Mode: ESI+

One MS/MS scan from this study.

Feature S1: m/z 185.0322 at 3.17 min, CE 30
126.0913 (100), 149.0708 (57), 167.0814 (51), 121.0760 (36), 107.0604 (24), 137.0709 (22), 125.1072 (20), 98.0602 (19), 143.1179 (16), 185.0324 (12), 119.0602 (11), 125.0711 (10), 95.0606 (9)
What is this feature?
Ion formula C5H10KN2O3+; adduct and structure open. This ion alone may not settle the call.
